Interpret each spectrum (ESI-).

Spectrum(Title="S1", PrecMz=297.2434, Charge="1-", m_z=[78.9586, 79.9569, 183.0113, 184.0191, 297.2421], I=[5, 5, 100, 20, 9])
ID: Likely formula C18H34O3 ([M-H]-, ion C18H33O3-). Some main peaks are unassigned, so the spectrum may be mixed. The spectrum may be mixed. RT = 0.5 min Energy setting: 35.

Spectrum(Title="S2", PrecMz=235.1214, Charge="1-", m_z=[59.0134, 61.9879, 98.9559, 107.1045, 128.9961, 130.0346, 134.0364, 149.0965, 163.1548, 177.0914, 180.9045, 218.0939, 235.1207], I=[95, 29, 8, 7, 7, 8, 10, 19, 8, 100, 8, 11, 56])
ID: Losses from the precursor: NH3 to 218.0939. By mass alone: 59.0134 C2H3O2-. Formula: undetermined. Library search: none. RT = 0.6 min Energy setting: 35.

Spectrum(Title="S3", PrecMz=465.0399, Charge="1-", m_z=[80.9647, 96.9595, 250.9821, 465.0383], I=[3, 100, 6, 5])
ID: Likely inorganic or metal-containing ion. RT = 0.8 min Energy setting: 35.

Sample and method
Source: Homo sapiens
Instrument: Thermo Orbitrap Fusion Lumos Tribrid
Preparation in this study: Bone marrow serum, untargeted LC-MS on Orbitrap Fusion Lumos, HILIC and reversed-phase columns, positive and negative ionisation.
Material: bone marrow serum
Time: day 28 after CAR T infusion
Method: HILIC negative
Treatment: CD19 CAR T cell therapy
Clinical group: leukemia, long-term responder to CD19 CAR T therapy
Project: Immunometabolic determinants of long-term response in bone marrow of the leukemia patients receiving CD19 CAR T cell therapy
